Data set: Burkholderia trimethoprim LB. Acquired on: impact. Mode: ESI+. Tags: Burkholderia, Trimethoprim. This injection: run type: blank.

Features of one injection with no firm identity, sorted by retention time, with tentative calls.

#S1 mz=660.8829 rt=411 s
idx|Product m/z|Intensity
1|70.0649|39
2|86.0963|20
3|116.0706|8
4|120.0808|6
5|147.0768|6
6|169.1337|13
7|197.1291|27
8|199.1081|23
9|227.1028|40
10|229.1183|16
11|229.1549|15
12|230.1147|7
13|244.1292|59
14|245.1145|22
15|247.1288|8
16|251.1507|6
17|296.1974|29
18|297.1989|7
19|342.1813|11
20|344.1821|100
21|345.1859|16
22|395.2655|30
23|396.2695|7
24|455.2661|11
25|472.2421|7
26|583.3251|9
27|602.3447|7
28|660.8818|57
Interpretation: Small ions: 169.1337 C9H17N2O+, 147.0768 C5H11N2O3+, 116.0706 C5H10NO2+, 86.0963 C5H12N+, 70.0649 C4H8N+. Possible markers: 86.0963 (leucine or isoleucine immonium), 70.0649 (proline immonium).

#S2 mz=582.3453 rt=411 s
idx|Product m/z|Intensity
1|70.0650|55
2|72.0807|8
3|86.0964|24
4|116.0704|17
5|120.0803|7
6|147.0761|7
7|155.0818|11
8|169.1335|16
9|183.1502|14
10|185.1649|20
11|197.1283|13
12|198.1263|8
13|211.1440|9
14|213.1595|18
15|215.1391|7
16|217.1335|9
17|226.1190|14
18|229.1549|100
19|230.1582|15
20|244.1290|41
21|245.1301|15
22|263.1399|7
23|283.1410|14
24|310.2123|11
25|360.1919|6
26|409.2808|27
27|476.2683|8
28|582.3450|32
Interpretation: Small ions: 169.1335 C9H17N2O+, 155.0818 C7H11N2O2+, 147.0761 C5H11N2O3+, 116.0704 C5H10NO2+, 86.0964 C5H12N+, 72.0807 C4H10N+, 70.0650 C4H8N+. Possible markers: 86.0964 (leucine or isoleucine immonium), 70.0650 (proline immonium).

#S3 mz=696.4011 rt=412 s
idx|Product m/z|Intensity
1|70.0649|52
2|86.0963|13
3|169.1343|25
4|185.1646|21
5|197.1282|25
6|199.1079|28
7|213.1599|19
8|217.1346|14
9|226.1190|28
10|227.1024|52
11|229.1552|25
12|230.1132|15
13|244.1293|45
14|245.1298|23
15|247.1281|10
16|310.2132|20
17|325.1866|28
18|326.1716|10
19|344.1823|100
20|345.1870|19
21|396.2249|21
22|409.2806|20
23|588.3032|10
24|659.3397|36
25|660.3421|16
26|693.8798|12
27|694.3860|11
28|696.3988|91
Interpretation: Small ions: 86.0963 C5H12N+, 70.0649 C4H8N+. Possible markers: 70.0649 (proline immonium).

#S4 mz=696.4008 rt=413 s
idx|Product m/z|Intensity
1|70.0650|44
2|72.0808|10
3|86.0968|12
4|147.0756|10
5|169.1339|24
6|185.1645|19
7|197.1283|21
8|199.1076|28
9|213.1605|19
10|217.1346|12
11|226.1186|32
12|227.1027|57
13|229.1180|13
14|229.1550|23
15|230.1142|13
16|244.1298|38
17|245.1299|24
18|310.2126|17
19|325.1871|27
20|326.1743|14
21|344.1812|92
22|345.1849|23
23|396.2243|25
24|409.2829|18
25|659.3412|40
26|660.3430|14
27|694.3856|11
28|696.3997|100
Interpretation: Small ions: 169.1339 C9H17N2O+, 86.0968 C5H12N+, 72.0808 C4H10N+, 70.0650 C4H8N+. Possible markers: 70.0650 (proline immonium).

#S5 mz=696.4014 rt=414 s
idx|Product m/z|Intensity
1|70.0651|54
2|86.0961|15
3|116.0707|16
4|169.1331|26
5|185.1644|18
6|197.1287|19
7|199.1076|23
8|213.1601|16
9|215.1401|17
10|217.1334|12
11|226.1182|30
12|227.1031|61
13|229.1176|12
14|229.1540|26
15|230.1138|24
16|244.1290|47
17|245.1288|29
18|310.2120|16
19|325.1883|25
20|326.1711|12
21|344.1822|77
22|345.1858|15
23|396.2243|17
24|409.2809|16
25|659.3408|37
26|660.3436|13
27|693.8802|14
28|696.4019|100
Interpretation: Small ions: 116.0707 C5H10NO2+, 86.0961 C5H12N+, 70.0651 C4H8N+. Possible markers: 86.0961 (leucine or isoleucine immonium), 70.0651 (proline immonium).

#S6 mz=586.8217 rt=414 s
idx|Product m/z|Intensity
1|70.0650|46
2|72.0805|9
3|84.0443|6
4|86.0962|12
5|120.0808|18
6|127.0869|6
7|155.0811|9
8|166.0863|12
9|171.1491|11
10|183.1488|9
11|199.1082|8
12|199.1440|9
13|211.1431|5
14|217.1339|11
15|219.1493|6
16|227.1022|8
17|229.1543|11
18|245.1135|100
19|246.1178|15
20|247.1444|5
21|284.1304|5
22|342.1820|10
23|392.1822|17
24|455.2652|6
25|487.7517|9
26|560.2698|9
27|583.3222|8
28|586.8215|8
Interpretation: Small ions: 171.1491 C9H19N2O+, 127.0869 C6H11N2O+, 86.0962 C5H12N+, 84.0443 C4H6NO+, 72.0805 C4H10N+, 70.0650 C4H8N+. Possible markers: 70.0650 (proline immonium).

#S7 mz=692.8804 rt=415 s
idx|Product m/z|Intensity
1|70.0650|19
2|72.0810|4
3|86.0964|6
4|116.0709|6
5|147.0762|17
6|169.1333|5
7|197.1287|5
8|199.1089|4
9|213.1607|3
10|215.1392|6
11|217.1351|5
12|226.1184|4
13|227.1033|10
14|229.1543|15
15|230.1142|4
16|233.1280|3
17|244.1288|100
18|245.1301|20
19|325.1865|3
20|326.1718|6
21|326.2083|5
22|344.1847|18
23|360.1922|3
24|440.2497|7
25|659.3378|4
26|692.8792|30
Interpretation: Small ions: 169.1333 C9H17N2O+, 147.0762 C5H11N2O3+, 116.0709 C5H10NO2+, 86.0964 C5H12N+, 70.0650 C4H8N+. Possible markers: 70.0650 (proline immonium).

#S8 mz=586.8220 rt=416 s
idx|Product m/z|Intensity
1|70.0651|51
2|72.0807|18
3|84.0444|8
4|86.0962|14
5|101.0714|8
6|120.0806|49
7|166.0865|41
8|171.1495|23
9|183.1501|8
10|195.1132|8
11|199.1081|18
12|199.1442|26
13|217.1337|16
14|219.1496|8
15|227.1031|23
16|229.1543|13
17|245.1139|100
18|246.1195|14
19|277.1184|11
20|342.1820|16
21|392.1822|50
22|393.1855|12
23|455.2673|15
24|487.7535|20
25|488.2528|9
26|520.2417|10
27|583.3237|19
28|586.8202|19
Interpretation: Small ions: 171.1495 C9H19N2O+, 166.0865 C9H12NO2+, 101.0714 C4H9N2O+, 86.0962 C5H12N+, 84.0444 C4H6NO+, 72.0807 C4H10N+, 70.0651 C4H8N+. Possible markers: 70.0651 (proline immonium).

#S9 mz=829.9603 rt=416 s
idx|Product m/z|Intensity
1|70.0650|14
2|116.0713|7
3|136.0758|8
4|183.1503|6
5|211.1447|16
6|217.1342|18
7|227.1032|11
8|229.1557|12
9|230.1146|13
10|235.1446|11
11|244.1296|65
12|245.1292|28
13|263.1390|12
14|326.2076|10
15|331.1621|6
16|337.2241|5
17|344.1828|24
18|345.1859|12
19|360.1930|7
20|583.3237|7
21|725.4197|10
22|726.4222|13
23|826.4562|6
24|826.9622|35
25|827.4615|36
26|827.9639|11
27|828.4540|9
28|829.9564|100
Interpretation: Small ions: 136.0758 C8H10NO+, 70.0650 C4H8N+. Possible markers: 70.0650 (proline immonium).

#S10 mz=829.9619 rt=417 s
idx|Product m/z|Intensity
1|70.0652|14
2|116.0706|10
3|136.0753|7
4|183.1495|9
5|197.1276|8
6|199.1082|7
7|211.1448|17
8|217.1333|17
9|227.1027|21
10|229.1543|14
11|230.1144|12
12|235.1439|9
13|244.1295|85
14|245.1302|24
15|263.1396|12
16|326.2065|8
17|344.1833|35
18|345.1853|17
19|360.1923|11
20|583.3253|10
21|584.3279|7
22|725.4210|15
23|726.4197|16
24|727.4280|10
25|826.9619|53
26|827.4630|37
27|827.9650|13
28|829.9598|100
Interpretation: Small ions: 136.0753 C8H10NO+, 116.0706 C5H10NO2+, 70.0652 C4H8N+. Possible markers: 70.0652 (proline immonium).

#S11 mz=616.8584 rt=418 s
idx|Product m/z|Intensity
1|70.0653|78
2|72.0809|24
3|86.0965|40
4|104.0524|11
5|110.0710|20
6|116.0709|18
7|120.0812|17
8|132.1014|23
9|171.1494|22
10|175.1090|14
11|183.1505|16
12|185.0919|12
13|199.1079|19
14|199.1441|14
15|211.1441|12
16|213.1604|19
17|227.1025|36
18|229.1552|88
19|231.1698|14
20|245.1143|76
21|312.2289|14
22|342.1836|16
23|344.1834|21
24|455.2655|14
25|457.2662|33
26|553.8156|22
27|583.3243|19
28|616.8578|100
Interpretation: Small ions: 171.1494 C9H19N2O+, 116.0709 C5H10NO2+, 110.0710 C5H8N3+, 86.0965 C5H12N+, 72.0809 C4H10N+, 70.0653 C4H8N+. Possible markers: 110.0710 (histidine immonium), 86.0965 (leucine or isoleucine immonium), 70.0653 (proline immonium).

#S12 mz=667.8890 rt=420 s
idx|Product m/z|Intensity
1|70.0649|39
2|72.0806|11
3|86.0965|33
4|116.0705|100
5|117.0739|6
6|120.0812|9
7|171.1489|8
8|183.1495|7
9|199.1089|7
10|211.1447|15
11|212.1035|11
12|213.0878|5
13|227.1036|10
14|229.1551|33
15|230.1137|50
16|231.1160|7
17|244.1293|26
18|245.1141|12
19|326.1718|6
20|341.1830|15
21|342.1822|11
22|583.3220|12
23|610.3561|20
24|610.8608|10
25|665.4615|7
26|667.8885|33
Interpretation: Small ions: 171.1489 C9H19N2O+, 116.0705 C5H10NO2+, 86.0965 C5H12N+, 72.0806 C4H10N+, 70.0649 C4H8N+. Possible markers: 86.0965 (leucine or isoleucine immonium), 70.0649 (proline immonium).

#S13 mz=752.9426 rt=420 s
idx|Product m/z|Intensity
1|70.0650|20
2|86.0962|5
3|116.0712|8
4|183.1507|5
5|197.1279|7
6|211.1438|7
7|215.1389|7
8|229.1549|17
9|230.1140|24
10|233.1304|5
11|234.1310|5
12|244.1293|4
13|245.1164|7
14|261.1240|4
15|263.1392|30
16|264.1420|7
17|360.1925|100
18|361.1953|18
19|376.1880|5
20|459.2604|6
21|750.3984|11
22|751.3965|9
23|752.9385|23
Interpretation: Small ions: 86.0962 C5H12N+, 70.0650 C4H8N+. Possible markers: 70.0650 (proline immonium).

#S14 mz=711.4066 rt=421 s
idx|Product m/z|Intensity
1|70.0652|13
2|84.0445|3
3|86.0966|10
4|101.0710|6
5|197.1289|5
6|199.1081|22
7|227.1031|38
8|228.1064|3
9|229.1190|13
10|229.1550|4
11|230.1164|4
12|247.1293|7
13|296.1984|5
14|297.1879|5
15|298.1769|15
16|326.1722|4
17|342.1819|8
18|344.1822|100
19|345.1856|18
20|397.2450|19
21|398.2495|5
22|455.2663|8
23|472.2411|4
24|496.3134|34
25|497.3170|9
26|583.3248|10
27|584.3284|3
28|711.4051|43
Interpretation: Small ions: 101.0710 C4H9N2O+, 86.0966 C5H12N+, 70.0652 C4H8N+.

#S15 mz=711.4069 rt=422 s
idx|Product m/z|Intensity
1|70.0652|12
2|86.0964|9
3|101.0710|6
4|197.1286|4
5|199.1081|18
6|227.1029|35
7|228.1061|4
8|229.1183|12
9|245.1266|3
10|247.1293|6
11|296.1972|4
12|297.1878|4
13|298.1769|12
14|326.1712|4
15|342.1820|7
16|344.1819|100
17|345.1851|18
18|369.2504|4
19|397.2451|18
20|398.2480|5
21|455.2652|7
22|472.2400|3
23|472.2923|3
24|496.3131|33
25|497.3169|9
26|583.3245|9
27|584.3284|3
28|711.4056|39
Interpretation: Small ions: 101.0710 C4H9N2O+, 86.0964 C5H12N+, 70.0652 C4H8N+.

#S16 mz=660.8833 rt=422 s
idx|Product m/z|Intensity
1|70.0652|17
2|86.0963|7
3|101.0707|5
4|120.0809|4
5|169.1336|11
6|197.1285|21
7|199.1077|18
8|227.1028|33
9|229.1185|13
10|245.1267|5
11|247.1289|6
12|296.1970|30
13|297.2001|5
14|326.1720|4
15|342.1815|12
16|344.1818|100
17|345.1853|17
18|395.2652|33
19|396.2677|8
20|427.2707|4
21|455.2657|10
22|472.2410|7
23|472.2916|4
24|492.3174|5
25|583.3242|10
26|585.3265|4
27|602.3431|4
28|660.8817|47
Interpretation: Small ions: 169.1336 C9H17N2O+, 101.0707 C4H9N2O+, 86.0963 C5H12N+, 70.0652 C4H8N+. Possible markers: 70.0652 (proline immonium).

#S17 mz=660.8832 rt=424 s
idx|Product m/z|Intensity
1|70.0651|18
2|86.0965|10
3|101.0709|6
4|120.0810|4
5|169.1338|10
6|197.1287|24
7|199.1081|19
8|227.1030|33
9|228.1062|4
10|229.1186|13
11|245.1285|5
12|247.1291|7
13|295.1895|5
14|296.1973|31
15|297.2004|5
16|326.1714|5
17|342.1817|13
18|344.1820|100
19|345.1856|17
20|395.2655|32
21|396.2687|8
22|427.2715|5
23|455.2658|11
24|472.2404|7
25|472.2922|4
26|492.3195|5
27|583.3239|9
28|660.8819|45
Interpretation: Small ions: 169.1338 C9H17N2O+, 101.0709 C4H9N2O+, 86.0965 C5H12N+, 70.0651 C4H8N+. Possible markers: 70.0651 (proline immonium).

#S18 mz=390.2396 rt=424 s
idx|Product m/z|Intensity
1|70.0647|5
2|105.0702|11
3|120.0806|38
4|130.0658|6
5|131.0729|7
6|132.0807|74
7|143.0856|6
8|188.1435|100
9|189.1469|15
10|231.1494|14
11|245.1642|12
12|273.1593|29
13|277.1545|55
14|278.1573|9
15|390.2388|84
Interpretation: Ion formula probably C21H32N3O4+.

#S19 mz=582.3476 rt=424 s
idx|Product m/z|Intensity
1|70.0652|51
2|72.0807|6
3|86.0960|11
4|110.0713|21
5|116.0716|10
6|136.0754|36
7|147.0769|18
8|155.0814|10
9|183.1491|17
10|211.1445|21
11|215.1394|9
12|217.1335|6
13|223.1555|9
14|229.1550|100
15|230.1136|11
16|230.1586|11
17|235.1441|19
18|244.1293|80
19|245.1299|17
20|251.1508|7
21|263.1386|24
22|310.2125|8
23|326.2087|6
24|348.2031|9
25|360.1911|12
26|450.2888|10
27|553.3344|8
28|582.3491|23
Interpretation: Small ions: 155.0814 C7H11N2O2+, 147.0769 C5H11N2O3+, 136.0754 C8H10NO+, 110.0713 C5H8N3+, 86.0960 C5H12N+, 72.0807 C4H10N+, 70.0652 C4H8N+. Possible markers: 136.0754 (tyrosine immonium), 110.0713 (histidine immonium), 70.0652 (proline immonium).
